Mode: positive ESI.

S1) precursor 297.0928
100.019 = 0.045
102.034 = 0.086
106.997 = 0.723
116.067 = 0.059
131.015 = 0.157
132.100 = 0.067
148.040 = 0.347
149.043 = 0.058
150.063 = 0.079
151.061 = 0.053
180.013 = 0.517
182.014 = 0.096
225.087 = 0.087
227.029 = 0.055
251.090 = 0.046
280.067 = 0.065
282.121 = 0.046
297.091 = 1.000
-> Best ion formula, uncertain: C10H21N2O4S2+. A better scan would help confirm this. Elutes at 0.5 min.

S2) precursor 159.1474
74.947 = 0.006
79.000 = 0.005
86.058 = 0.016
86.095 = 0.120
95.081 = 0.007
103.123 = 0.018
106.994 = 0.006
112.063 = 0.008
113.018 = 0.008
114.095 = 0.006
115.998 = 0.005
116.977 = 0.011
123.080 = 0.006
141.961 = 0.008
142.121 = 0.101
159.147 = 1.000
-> Precursor loses NH3 to 142.121. Small ions: 103.123 C5H15N2+. Formula: undetermined. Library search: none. Elutes at 0.5 min.

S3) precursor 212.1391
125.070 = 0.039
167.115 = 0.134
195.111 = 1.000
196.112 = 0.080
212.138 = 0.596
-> The ion is C10H18N3O2+. A better scan would help confirm this. Estimated probability 0.97. Elutes at 0.6 min.
Possible structures for C10H17N3O2 [M+H]+ (probability): 0.25 NCCCC1NC(=O)C2CCCN2C1=O; 0.75 none of these
Annotated peaks: 212.138 = C10H18N3O2+ (precursor); 195.111 = C10H15N2O2+ (loss of NH3)

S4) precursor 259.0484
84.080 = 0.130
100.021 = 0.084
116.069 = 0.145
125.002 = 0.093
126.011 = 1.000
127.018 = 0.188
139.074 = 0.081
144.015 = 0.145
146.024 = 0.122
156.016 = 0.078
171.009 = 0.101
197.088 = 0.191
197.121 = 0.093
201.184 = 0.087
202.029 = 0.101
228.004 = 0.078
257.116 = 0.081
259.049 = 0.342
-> Ion C8H11N4O4S+, likely [M+H]+ of C8H10N4O4S; structure open. A better scan would help confirm this. Estimated probability 0.72. Elutes at 0.7 min.
Possible structures for C8H10N4O4S [M+H]+ (probability): 0.14 CON=C(C(=O)NCC(=O)O)c1csc(N)n1 (in silico); 0.86 none of these
Annotated peaks: 259.049 = C8H11N4O4S+ (precursor); 171.009 = C5H5N3O2S+•; 126.011 = C4H4N3S+; 100.021 = C4H6NS+; 84.080 = C5H10N+

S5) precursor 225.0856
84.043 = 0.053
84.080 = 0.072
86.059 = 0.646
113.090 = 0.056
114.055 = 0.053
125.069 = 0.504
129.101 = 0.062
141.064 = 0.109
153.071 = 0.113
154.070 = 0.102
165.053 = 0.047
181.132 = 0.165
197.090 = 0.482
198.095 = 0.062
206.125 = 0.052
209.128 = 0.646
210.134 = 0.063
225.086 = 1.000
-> The ion is C10H13N2O4+. A better scan would help confirm this. Elutes at 0.7 min.

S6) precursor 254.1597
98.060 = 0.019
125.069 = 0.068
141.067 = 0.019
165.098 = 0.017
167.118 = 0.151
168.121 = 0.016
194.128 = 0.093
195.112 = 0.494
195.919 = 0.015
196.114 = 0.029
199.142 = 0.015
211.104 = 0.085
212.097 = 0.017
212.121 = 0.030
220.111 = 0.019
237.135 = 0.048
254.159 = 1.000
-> Best ion formula, uncertain: C11H20N5O2+. A better scan would help confirm this. Estimated probability 0.66. Elutes at 0.7 min.
Possible structures for C11H19N5O2 [M+H]+ (probability): 0.41 Verpacamide A, NC(N)=NCCCC1NC(=O)C2CCCN2C1=O; 0.59 none of these
Annotated peaks: 254.159 = C11H20N5O2+ (precursor); 237.135 = C11H17N4O2+ (loss of NH3); 195.112 = C10H15N2O2+ (loss of CH5N3); 194.128 = C10H16N3O+ (loss of CH4N2O); 167.118 = C9H15N2O+ (loss of C2H5N3O)

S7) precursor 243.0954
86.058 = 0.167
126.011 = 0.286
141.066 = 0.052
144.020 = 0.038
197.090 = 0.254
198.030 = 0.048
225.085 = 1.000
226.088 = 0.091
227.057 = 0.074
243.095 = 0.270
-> Best ion formula, uncertain: C8H16N2NaO5+. This ion alone may not settle the call. Estimated probability 0.58. Elutes at 0.7 min.
Annotated peaks: 243.095 = C8H16N2NaO5+ (precursor); 225.085 = C8H14N2NaO4+ (loss of H2O); 197.090 = C7H14N2NaO3+ (loss of CH2O2); 141.066 = C6H9N2O2+

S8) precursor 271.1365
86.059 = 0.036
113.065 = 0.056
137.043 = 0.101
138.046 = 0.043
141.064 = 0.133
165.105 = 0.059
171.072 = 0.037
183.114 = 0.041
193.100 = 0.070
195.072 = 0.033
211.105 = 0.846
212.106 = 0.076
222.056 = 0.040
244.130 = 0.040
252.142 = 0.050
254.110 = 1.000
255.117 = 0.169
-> Precursor loses NH3 to 254.110. Ranked ion formulas (unconfirmed): C9H20N4NaO4+ (55% of fragment height). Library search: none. Elutes at 0.7 min.

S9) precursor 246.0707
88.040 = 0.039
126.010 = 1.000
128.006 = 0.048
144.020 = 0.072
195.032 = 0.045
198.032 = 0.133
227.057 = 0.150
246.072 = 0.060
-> Reads as iron adduct ion (FeC10H22OS+). Estimated probability 0.53. Elutes at 0.7 min.

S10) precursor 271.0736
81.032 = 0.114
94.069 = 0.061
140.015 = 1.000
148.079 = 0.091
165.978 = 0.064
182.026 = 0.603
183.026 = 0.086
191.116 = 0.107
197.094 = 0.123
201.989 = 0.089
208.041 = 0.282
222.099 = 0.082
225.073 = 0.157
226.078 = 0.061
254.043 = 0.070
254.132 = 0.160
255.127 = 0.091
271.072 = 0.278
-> Best ion formula, uncertain: C11H15N2O4S+. A better scan would help confirm this. Elutes at 1.1 min.

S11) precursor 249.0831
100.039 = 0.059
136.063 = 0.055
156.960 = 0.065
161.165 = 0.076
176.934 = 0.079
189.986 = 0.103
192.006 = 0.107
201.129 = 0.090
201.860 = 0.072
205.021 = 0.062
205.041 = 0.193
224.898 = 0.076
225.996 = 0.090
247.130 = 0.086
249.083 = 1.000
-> Best ion formula, uncertain: C10H14N2NaO4+. This ion alone may not settle the call. Elutes at 1.4 min.

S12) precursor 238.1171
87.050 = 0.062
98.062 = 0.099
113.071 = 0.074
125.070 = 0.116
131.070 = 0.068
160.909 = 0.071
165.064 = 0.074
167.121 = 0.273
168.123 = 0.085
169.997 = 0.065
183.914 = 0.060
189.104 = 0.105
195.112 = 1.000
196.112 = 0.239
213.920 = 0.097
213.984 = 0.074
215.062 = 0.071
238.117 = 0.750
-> Small ions: 131.070 C6H11O3+, 113.071 C5H9N2O+. Formula: undetermined. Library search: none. Elutes at 1.6 min.

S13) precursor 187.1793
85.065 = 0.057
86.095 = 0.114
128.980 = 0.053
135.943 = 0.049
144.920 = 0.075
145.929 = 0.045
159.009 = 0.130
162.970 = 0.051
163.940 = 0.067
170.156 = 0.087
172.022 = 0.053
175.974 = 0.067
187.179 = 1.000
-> Best ion formula, uncertain: C10H23N2O+. A better scan would help confirm this. Elutes at 1.9 min.

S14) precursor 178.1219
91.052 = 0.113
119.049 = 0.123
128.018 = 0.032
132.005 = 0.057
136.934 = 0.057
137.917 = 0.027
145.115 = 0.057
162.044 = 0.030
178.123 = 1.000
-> Best ion formula, uncertain: C11H16NO+. Elutes at 1.9 min.

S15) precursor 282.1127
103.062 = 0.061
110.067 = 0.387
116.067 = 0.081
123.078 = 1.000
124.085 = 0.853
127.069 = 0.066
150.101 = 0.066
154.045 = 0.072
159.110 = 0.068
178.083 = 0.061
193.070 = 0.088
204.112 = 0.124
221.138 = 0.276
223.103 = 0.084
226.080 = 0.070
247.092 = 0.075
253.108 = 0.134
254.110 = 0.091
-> Formula: undetermined. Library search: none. Elutes at 2.0 min.

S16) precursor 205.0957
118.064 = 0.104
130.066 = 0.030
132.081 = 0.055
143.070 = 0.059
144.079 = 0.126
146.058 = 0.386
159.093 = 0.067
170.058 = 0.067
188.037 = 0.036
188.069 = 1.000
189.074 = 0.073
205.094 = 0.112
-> Best ion formula, uncertain: C11H13N2O2+. A better scan would help confirm this. Elutes at 2.0 min.

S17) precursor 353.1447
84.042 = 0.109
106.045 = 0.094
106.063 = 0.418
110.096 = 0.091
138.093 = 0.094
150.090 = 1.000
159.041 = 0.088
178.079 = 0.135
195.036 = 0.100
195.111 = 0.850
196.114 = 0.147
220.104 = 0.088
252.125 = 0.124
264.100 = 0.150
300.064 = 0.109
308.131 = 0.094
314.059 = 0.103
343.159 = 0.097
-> Ion C15H21N4O6+, likely [M+H]+ of C15H20N4O6; structure open. A better scan would help confirm this. Estimated probability 0.78. Elutes at 2.0 min.
Annotated peaks: 150.090 = C7H10N4+•; 110.096 = C7H12N+

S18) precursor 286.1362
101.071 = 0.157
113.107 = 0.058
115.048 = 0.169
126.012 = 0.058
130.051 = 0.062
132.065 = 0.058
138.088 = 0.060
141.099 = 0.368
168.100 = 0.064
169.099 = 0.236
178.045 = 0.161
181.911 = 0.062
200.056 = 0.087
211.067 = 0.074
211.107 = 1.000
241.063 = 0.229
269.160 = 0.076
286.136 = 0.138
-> Small ions: 132.065 C5H10NO3+, 113.107 C6H13N2+, 101.071 C4H9N2O+. Formula: undetermined. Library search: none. Elutes at 2.1 min.

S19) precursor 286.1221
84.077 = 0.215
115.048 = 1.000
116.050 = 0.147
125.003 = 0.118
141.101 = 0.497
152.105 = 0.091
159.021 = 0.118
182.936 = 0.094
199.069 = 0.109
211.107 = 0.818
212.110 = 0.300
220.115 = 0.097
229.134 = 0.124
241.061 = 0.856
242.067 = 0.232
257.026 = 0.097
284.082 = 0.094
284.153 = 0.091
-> Formula: undetermined. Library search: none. Elutes at 2.1 min.

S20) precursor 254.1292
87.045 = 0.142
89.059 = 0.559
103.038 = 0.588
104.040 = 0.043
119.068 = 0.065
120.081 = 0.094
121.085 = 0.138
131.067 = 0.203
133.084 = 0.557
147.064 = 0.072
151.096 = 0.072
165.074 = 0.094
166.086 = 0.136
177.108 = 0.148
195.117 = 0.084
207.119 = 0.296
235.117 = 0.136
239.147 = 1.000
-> Small ions: 120.081 C8H10N+. Formula: undetermined. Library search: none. Elutes at 2.1 min.

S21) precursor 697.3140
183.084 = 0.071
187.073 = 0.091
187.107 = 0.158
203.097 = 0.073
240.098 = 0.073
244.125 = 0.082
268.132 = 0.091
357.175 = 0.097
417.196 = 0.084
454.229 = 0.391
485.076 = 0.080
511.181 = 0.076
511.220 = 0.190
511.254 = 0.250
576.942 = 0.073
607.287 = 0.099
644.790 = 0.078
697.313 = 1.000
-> Ion C29H45N8O12+, likely [M+H]+ of C29H44N8O12; structure open. A better scan would help confirm this. Estimated probability 0.73. Elutes at 2.2 min.
Annotated peaks: 697.313 = C29H45N8O12+ (precursor); 607.287 = C28H41N5O10+•; 511.220 = C26H31N4O7+; 485.076 = C15H15N7O12+•; 268.132 = C17H18NO2+; 244.125 = C5H18N5O6+; 187.107 = C8H15N2O3+

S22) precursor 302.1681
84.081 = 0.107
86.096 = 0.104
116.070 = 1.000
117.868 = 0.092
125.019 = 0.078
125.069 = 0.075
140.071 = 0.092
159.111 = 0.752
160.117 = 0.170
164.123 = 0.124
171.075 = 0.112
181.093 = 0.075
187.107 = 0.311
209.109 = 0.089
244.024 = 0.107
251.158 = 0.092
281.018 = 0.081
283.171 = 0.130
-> Small ions: 116.070 C5H10NO2+, 86.096 C5H12N+, 84.081 C5H10N+. Formula: undetermined. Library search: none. Elutes at 2.2 min.

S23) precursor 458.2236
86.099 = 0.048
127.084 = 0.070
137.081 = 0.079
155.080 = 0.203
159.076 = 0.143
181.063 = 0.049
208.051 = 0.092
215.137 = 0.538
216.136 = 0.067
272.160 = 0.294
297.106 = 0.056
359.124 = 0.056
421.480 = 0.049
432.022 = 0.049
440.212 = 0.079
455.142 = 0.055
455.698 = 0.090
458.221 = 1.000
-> Best ion formula, uncertain: C19H32N5O8+. A better scan would help confirm this. Estimated probability 0.77. Elutes at 2.2 min.
Annotated peaks: 458.221 = C19H32N5O8+ (precursor); 440.212 = C19H30N5O7+ (loss of H2O); 297.106 = C13H17N2O6+; 272.160 = C12H22N3O4+; 159.076 = C6H11N2O3+; 155.080 = C5H9N5O+•; 137.081 = C5H13O4+

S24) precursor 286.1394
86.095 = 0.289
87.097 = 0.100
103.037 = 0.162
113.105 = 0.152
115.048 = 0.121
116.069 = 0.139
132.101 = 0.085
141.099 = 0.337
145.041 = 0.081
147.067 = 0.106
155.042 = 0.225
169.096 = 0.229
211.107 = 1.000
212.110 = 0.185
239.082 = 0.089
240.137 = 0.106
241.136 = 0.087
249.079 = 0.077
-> Best ion formula, uncertain: C12H20N3O5+. Elutes at 2.2 min.

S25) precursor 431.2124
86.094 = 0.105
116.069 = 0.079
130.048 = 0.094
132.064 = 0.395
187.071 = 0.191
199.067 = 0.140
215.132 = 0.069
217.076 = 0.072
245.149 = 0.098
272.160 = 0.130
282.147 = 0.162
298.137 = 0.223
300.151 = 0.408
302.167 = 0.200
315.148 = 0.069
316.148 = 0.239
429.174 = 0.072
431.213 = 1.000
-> Ion C18H31N4O8+, likely [M+H]+ of C18H30N4O8; structure open. A better scan would help confirm this. Estimated probability 0.92. Elutes at 2.2 min.
Annotated peaks: 431.213 = C18H31N4O8+ (precursor); 316.148 = C13H22N3O6+; 298.137 = C13H20N3O5+; 272.160 = C12H22N3O4+; 245.149 = C11H21N2O4+; 217.076 = C15H9N2+; 187.071 = C7H11N2O4+

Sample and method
Organism or sample type: Homo sapiens
MS platform: maXis impact HD
Run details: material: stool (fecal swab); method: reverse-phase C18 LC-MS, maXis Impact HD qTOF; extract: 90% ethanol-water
Data set: American Gut Phase 1 - Metabolomics
Keywords: human, stool, fecal, metabolome
Repository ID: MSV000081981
